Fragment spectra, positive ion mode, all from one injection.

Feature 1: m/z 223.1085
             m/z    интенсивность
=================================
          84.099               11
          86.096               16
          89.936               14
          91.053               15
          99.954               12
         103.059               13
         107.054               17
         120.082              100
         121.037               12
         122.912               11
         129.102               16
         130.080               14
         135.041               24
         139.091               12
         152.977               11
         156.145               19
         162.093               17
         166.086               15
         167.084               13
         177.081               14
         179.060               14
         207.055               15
Ion formula probably C11H15N2O3+. Much of the strong signal is not assigned to this ion. Retention 2.3 min.

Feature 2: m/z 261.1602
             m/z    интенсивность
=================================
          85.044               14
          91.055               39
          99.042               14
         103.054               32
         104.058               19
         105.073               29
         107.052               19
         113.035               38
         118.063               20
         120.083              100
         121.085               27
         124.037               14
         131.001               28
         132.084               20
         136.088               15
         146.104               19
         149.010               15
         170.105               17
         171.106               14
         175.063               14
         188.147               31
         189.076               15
Ion formula probably C15H21N2O2+. Much of the strong signal is not assigned to this ion. Retention 4.2 min.

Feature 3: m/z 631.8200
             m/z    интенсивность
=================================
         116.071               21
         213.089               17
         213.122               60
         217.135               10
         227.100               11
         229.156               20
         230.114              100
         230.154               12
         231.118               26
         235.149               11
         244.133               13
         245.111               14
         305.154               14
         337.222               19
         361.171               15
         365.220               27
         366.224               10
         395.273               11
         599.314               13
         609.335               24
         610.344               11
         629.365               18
Low-mass fragments fit 116.071 C5H10NO2+. No formula scored well. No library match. Retention 4.2 min.

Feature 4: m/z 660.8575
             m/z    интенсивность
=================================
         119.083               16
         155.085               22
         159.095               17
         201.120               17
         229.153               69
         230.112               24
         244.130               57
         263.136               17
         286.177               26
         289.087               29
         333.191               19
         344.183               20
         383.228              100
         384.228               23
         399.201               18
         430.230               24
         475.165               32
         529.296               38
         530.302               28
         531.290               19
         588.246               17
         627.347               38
Low-mass fragments fit 155.085 C12H11+. No formula scored well. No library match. Retention 4.5 min.

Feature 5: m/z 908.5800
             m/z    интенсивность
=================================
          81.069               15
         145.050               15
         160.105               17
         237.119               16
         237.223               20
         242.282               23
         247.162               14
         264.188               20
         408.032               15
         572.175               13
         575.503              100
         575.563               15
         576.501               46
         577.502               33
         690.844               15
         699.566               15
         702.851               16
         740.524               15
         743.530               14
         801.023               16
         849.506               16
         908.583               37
Neutral losses: C3H9N to 849.506. Low-mass fragments fit 81.069 C6H9+. No formula scored well. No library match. Retention 9.5 min.

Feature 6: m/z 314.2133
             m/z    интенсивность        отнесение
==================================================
          77.028               12
          81.073               11
         146.063               32
         147.068               23
         160.108               14
         161.040               15
         170.883               18
         174.055               31      C10H8NO2+
         175.063              100
         175.109               18
         176.074               16
         184.893               12
         186.057               21
         188.070               66     C11H10NO2+
         193.080               10
         200.070               10     C12H10NO2+
         202.087               11
         210.096               13
         215.090               10
         216.100               12     C13H14NO2+
         297.037               11
         314.213               42 C20H28NO2+ precursor
Ion formula probably C20H28NO2+. Class: Quinolines and derivatives. (p = 0.62). Retention 11.2 min.

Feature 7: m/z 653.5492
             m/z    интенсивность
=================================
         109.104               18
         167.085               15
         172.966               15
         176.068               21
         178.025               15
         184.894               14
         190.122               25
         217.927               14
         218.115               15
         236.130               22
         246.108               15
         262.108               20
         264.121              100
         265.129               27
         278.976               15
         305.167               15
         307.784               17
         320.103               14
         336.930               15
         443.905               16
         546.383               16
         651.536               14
No formula scored well. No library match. Retention 11.5 min.

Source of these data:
Study organism: Homo sapiens
Acquired on: maXis
Preparation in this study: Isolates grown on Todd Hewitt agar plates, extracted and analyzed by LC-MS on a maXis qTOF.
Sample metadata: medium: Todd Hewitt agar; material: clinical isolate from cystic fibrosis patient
Dataset: CF Strains Todd Hewitt Agar
Keywords: Cystic fibrosis, bacterial isolates
Repository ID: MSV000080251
